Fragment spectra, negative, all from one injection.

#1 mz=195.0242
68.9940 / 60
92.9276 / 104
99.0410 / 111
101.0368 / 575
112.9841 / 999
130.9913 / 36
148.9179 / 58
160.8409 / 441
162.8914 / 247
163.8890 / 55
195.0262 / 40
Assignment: Likely inorganic or metal-containing ion. The spectrum may be mixed. Retention time: 33.4 min. CE 21.5.

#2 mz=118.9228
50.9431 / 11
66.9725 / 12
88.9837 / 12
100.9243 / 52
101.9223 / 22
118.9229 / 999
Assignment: Likely inorganic or metal-containing ion. The spectrum may be mixed. Retention time: 33.4 min. CE 21.5.

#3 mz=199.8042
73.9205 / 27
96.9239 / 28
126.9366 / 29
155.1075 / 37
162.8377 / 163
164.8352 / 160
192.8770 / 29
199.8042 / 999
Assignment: Likely inorganic or metal-containing ion. This scan alone may not settle the call. Retention time: 33.4 min. CE 21.5.

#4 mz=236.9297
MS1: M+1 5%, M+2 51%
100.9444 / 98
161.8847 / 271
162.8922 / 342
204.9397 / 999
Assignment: Likely inorganic or metal-containing ion. Retention time: 33.4 min. CE 21.5.

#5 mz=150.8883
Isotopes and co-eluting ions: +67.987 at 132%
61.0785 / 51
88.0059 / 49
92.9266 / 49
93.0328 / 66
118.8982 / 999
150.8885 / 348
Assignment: Likely inorganic or metal-containing ion. Retention time: 33.4 min. CE 21.5.

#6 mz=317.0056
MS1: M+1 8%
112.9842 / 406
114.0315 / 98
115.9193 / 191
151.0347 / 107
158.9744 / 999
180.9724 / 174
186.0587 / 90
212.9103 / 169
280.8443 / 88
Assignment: Likely inorganic or metal-containing ion. Retention time: 33.4 min. CE 21.5.

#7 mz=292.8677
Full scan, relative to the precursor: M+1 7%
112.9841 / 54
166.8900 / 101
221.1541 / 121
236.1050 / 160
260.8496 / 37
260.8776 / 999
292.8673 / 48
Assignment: Likely inorganic or metal-containing ion. Retention time: 33.4 min. CE 21.5.

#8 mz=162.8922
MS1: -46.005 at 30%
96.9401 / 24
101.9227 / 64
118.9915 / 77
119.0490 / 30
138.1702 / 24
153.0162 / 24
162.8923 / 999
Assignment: Likely inorganic or metal-containing ion. This scan alone may not settle the call. Retention time: 33.4 min. CE 21.5.

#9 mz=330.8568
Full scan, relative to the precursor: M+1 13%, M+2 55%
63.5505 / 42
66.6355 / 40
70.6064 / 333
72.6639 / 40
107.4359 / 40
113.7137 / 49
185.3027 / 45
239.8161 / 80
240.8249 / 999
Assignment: Likely inorganic or metal-containing ion. This scan alone may not settle the call. Retention time: 33.4 min. CE 21.5.

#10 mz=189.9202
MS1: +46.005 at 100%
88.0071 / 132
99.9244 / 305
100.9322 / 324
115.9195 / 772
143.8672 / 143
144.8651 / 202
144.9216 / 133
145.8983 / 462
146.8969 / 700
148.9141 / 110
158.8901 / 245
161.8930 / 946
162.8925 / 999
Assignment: Likely inorganic or metal-containing ion. Retention time: 33.4 min. CE 21.5.

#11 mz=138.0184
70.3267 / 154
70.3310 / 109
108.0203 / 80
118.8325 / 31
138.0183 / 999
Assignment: Likely inorganic or metal-containing ion. This scan alone may not settle the call. Retention time: 33.4 min. CE 21.5.

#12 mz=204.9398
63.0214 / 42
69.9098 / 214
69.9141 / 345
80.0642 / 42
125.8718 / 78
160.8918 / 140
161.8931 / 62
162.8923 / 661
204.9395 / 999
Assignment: Likely inorganic or metal-containing ion. Retention time: 33.4 min. CE 21.5.

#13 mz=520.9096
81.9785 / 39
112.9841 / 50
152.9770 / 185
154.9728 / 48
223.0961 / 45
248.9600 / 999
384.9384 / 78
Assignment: Likely inorganic or metal-containing ion. Retention time: 33.4 min. CE 21.5.

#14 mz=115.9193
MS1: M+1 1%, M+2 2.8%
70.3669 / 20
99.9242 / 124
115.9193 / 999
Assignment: Likely inorganic or metal-containing ion. This scan alone may not settle the call. Retention time: 33.4 min. CE 21.5.

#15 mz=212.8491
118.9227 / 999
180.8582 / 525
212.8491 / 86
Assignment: Likely inorganic or metal-containing ion. The spectrum may be mixed. Retention time: 33.4 min. CE 21.5.

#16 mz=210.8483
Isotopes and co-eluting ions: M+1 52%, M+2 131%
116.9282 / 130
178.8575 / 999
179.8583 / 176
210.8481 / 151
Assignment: Likely inorganic or metal-containing ion. Retention time: 33.4 min. CE 21.5.

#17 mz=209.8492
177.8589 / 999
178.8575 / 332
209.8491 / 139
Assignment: Likely inorganic or metal-containing ion. Retention time: 33.5 min. CE 21.5.

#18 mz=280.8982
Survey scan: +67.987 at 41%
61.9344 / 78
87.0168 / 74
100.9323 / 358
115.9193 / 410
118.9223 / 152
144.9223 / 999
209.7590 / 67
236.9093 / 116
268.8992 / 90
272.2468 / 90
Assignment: Likely inorganic or metal-containing ion. Retention time: 33.5 min. CE 21.5.

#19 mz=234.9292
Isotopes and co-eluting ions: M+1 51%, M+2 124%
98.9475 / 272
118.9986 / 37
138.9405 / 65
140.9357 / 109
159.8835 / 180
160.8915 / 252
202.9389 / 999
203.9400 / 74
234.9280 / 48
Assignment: Likely inorganic or metal-containing ion. Retention time: 33.5 min. CE 21.5.

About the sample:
Source: Solanum lycopersicum
Mass spectrometer: Thermo Q Exactive Plus Orbitrap
Study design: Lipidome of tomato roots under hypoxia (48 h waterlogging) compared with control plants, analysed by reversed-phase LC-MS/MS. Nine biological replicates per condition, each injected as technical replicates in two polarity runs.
Treatment: hypoxia (48 h waterlogging)
Extract: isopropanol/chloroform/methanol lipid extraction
Strain: Moneymaker
Material: roots
Method: C30 reversed phase, negative mode
Dataset: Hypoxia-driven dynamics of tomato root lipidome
